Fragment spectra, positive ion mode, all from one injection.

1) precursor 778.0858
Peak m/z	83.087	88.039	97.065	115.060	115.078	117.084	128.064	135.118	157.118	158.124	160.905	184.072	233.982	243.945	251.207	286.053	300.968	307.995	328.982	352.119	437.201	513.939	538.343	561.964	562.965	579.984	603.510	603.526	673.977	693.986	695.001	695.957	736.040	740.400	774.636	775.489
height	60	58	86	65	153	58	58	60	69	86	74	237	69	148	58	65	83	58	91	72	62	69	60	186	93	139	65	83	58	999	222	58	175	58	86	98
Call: Neutral losses: C3H6 to 736.040. Low-mass fragments fit 88.039 C3H6NO2+. No confident formula. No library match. RT 7.5 min.

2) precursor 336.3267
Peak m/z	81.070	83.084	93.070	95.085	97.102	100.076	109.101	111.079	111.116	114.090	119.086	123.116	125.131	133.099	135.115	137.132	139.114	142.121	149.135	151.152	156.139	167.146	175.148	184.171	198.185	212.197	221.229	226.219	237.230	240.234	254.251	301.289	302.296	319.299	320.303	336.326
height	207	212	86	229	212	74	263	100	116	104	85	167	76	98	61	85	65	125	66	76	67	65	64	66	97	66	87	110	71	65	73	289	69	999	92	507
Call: A weak lead: FA 22:2 amide, C22H41NO, [M+H]+. Estimated probability 0.74. RT 7.4 min.
Fragment ions: 336.326 = precursor | 319.299 = C22H39O+ loss of NH3 | 301.289 = C22H37+ loss of H2O + NH3 | 198.185 = C12H24NO+ loss of C10H18 | 175.148 = C13H19+ loss of C9H23NO | 156.139 = C9H18NO+ loss of C13H24 | 142.121 = C8H16NO+ loss of C14H26 | 137.132 = C10H17+ loss of C12H25NO | 125.131 = C9H17+ | 119.086 = C9H11+ | 114.090 = C6H12NO+ | 111.116 = C8H15+ | 109.101 = C8H13+ | 100.076 = C5H10NO+ | 97.102 = C7H13+ | 95.085 = C7H11+ | 93.070 = C7H9+ | 83.084 = C6H11+ | 81.070 = C6H9+

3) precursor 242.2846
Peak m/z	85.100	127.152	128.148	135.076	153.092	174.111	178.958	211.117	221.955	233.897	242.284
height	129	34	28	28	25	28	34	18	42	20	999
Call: Composition C16H36N+; not identified further. RT 7.5 min.

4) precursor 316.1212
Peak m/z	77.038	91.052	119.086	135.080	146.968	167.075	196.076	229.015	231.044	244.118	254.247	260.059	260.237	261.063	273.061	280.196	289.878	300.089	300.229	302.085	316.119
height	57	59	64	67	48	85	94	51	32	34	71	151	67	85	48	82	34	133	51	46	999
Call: Best ion formula, uncertain: C17H19ClN3O+. RT 7.6 min.

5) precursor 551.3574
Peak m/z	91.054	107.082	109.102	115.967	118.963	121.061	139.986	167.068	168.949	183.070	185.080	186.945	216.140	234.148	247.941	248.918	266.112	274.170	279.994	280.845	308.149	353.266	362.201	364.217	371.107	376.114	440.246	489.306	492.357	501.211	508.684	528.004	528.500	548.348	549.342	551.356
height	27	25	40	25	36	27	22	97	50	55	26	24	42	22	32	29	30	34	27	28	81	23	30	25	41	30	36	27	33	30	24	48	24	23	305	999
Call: Low-mass fragments fit 109.102 C8H13+, 91.054 C7H7+. No confident formula. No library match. RT 7.5 min.

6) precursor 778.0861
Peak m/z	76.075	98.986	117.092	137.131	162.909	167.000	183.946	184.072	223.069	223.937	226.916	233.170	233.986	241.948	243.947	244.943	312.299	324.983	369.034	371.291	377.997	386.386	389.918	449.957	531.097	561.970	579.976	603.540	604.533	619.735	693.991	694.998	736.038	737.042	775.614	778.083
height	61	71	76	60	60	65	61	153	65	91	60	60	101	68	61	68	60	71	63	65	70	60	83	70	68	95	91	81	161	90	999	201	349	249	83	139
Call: Neutral losses: C3H6 to 736.038. Low-mass fragments fit 76.075 C3H10NO+. No confident formula. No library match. RT 7.7 min.

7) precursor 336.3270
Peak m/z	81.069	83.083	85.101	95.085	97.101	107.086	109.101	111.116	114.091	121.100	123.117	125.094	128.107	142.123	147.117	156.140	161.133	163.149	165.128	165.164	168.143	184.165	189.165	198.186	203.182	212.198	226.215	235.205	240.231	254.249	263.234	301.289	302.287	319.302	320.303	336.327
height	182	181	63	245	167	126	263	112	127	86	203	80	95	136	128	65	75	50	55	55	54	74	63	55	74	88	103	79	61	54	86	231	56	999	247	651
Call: Composition C22H42NO+; not identified further. Estimated probability 0.98. RT 7.4 min.
Fragment ions: 336.327 = precursor | 301.289 = C22H37+ loss of H2O + NH3 | 254.249 = C16H32NO+ loss of C6H10 | 240.231 = C15H30NO+ loss of C7H12 | 235.205 = C16H27O+ loss of C6H15N | 226.215 = C14H28NO+ loss of C8H14 | 198.186 = C12H24NO+ loss of C10H18 | 165.164 = C12H21+ loss of C10H21NO | 165.128 = C11H17O+ loss of C11H25N | 163.149 = C12H19+ loss of C10H23NO | 161.133 = C12H17+ loss of C10H25NO | 147.117 = C11H15+ loss of C11H27NO | 142.123 = C8H16NO+ loss of C14H26 | 128.107 = C7H14NO+ | 123.117 = C9H15+ | 121.100 = C9H13+ | 114.091 = C6H12NO+ | 111.116 = C8H15+ | 109.101 = C8H13+ | 107.086 = C8H11+ | 97.101 = C7H13+ | 95.085 = C7H11+ | 85.101 = C6H13+ | 81.069 = C6H9+

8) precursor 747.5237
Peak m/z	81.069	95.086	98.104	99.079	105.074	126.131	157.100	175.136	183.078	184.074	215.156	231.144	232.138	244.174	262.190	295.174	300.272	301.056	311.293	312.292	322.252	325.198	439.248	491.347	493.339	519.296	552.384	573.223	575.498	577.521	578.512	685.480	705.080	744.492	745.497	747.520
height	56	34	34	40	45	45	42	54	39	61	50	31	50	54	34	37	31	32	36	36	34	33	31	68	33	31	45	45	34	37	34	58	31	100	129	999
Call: Low-mass fragments fit 157.100 C12H13+, 95.086 C7H11+. No confident formula. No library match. RT 7.6 min.

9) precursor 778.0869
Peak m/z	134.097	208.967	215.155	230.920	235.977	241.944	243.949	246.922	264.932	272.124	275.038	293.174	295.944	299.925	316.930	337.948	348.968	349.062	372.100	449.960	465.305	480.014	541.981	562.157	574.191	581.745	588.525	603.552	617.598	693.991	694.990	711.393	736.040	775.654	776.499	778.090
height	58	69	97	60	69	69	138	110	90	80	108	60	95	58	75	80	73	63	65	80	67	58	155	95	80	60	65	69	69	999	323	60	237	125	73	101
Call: Neutral losses: C3H6 to 736.040. Low-mass fragments fit 134.097 C9H12N+. No confident formula. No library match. RT 7.4 min.

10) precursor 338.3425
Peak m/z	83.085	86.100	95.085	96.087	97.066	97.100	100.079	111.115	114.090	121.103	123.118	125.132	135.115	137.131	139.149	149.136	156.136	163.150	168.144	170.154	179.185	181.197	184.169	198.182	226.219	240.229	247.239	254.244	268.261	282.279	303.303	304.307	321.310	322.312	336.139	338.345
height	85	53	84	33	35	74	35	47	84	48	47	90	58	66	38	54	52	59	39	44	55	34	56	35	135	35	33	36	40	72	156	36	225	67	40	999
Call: Neutral losses: C4H8 to 282.279. Low-mass fragments fit 125.132 C9H17+, 95.085 C7H11+, 83.085 C6H11+. No confident formula. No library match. RT 7.5 min.

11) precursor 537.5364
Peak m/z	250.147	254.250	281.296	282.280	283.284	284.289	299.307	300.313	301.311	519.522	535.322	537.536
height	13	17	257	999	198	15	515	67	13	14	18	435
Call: [M+H]+ of C34H68N2O2; a weak lead is N-[2-(hexadecanoylamino)ethyl]hexadecanamide, CCCCCCCCCCCCCCCC(=O)NCCNC(=O)CCCCCCCCCCCCCCC or something close to it. Likely class: Fatty Acyls. Estimated probability 0.68. RT 7.3 min.
Ranked candidates for C34H68N2O2 [M+H]+: N-[2-(hexadecanoylamino)ethyl]hexadecanamide, CCCCCCCCCCCCCCCC(=O)NCCNC(=O)CCCCCCCCCCCCCCC 0.68 | not listed 0.32
Fragment ions: 537.536 = precursor | 299.307 = C18H39N2O+ | 282.280 = C18H36NO+ | 281.296 = C18H37N2+

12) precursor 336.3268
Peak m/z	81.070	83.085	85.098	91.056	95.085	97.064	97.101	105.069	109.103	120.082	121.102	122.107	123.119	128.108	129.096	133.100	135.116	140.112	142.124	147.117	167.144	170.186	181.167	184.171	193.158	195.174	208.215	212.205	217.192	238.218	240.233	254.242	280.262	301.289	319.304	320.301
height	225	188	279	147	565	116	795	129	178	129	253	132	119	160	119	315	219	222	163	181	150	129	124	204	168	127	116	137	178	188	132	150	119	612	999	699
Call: Neutral losses: H2O + NH3 to 301.289. Low-mass fragments fit 167.144 C11H19O+, 121.102 C9H13+, 105.069 C8H9+, 97.101 C7H13+, 95.085 C7H11+, 83.085 C6H11+, 81.070 C6H9+. No confident formula. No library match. RT 7.3 min.

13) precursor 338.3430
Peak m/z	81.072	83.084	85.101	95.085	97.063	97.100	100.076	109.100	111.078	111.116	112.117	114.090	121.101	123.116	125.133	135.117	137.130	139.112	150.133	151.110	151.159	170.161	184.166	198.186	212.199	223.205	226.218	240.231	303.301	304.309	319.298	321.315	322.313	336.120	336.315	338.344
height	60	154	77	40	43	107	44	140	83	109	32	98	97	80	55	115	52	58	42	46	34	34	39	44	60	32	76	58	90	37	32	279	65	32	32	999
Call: A weak lead: FA 22:1 amide, C22H43NO, [M+H]+. Estimated probability 0.52. RT 7.5 min.
Fragment ions: 338.344 = precursor | 321.315 = C22H41O+ loss of NH3 | 240.231 = C15H30NO+ loss of C7H14 | 223.205 = C15H27O+ loss of C7H17N | 198.186 = C12H24NO+ loss of C10H20 | 139.112 = C9H15O+ loss of C13H29N | 135.117 = C10H15+ | 125.133 = C9H17+ | 121.101 = C9H13+ | 114.090 = C6H12NO+ | 111.116 = C8H15+ | 109.100 = C8H13+ | 100.076 = C5H10NO+ | 97.100 = C7H13+ | 95.085 = C7H11+ | 85.101 = C6H13+ | 83.084 = C6H11+

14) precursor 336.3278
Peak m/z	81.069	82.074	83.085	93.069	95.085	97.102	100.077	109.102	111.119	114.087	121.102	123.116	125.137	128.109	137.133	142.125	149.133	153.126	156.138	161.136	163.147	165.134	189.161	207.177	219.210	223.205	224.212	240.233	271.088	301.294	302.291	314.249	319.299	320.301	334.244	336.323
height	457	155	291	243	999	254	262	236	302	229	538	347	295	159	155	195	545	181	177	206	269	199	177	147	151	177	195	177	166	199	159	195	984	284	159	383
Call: A weak lead: FA 22:2 amide, C22H41NO, [M+H]+. Estimated probability 0.58. RT 7.4 min.
Fragment ions: 336.323 = precursor | 319.299 = C22H39O+ loss of NH3 | 240.233 = C15H30NO+ loss of C7H12 | 223.205 = C15H27O+ loss of C7H15N | 219.210 = C16H27+ loss of C6H15NO | 163.147 = C12H19+ loss of C10H23NO | 156.138 = C9H18NO+ loss of C13H24 | 137.133 = C10H17+ loss of C12H25NO | 123.116 = C9H15+ | 121.102 = C9H13+ | 109.102 = C8H13+ | 100.077 = C5H10NO+ | 95.085 = C7H11+ | 93.069 = C7H9+ | 83.085 = C6H11+ | 81.069 = C6H9+

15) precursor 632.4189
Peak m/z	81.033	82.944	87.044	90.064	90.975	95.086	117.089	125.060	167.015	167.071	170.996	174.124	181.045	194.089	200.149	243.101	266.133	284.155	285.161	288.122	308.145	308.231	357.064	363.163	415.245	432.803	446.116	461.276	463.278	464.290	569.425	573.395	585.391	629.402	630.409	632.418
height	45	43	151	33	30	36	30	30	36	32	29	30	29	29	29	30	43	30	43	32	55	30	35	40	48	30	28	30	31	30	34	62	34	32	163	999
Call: Low-mass fragments fit 125.060 C7H9O2+, 95.086 C7H11+, 87.044 C4H7O2+. No confident formula. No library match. RT 7.5 min.

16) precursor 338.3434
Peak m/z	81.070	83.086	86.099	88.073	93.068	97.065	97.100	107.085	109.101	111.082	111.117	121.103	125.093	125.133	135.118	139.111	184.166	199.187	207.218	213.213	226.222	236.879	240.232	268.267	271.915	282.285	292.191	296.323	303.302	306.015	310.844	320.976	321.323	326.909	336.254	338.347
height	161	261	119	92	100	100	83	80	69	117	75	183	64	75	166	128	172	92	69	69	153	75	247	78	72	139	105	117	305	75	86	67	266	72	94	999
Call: Low-mass fragments fit 111.117 C8H15+, 109.101 C8H13+, 107.085 C8H11+, 97.065 C6H9O+, 83.086 C6H11+, 81.070 C6H9+. No confident formula. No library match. RT 7.5 min.

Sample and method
MS platform: maXis
Run type: blank
Project: AMG 500 09202016
Repository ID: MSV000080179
